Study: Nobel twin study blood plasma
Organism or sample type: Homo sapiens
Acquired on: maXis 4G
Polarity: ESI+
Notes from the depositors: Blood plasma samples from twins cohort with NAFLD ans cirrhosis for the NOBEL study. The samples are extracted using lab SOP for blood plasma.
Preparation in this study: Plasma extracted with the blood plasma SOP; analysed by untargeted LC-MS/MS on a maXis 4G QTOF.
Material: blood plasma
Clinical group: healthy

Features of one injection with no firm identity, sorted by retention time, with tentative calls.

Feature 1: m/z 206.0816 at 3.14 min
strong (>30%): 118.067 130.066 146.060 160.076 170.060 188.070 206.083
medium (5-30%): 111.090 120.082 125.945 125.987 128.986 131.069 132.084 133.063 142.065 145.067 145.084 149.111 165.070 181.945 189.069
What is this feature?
[M+H]+ of C11H11NO3; probably Indolelactic acid, O=C(O)C(O)Cc1c[nH]c2ccccc12 or a near isomer. Likely class: Indoles and derivatives.
Candidates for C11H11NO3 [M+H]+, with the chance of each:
44% Indolelactic acid, O=C(O)C(O)Cc1c[nH]c2ccccc12
56% not listed
Peak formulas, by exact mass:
m/z 120.082 C8H10N+ loss of C3H2O3
m/z 130.066 C9H8N+ loss of C2H4O3
m/z 142.065 C10H8N+ loss of CH2O2 + H2O
m/z 146.060 C9H8NO+ loss of C2H4O2
m/z 160.076 C10H10NO+ loss of CH2O2
m/z 170.060 C11H8NO+ loss of 2 H2O
m/z 188.070 C11H10NO2+ loss of H2O
m/z 206.083 precursor

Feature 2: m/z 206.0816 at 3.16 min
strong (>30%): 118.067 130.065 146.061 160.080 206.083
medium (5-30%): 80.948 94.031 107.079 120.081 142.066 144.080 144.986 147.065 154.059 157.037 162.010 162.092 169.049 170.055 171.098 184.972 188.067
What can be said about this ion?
C11H12NO3+; most likely C11H11NO3 as [M+H]+. No structure assigned.

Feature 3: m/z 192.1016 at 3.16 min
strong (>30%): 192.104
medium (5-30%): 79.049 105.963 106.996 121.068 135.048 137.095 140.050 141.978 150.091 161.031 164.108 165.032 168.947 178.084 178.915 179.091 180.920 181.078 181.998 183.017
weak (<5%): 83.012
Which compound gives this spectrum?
Precursor loses CO to 164.108, C2H2O to 150.091. Fragments with one fitting formula: 164.108 C10H14NO+. No confident formula. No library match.

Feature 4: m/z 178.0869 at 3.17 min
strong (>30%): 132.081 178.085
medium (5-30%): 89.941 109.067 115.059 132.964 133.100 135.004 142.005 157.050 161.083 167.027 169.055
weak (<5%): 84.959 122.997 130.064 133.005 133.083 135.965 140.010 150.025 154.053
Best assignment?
Precursor loses CH2O2 to 132.081. Fragments with one fitting formula: 132.081 C9H10N+. Tentative formulas, best first: C10H12NO2+ (22% of fragment height). Top candidate: [M+H]+ of C10H11NO2. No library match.

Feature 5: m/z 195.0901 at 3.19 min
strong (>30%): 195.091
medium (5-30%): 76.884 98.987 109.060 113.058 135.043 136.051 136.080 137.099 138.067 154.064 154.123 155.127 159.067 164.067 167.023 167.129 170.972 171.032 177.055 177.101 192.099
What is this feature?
No confident formula. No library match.

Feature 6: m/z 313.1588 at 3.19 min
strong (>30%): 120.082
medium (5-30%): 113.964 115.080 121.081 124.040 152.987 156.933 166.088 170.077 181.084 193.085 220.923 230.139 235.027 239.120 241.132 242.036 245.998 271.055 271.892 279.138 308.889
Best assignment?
Fragments with one fitting formula: 124.040 C6H6NO2+, 120.082 C8H10N+. Often a marker: 120.082 (phenylalanine immonium); isomers are possible. No confident formula. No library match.

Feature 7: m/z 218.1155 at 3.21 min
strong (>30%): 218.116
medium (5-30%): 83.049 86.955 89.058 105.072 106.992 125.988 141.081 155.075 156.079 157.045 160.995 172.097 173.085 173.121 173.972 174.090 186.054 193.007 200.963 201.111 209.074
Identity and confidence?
Composition C11H17NNaO2+; not identified further. This ion alone may not settle the call.

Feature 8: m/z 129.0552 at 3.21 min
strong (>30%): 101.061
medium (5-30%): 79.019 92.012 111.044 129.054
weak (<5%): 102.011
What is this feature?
Composition C6H9O3+; not identified further. A better scan would help confirm this.
Candidates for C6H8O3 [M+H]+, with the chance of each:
7% Furaneol, CC1=C(O)C(=O)C(C)O1
3% 2,5-dioxabicyclo[4.1.0]heptane-7-carbaldehyde, O=CC1C2OCCOC12
90% not listed
Peak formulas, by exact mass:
m/z 101.061 C5H9O2+ loss of CO
m/z 111.044 C6H7O2+ loss of H2O
m/z 129.054 precursor
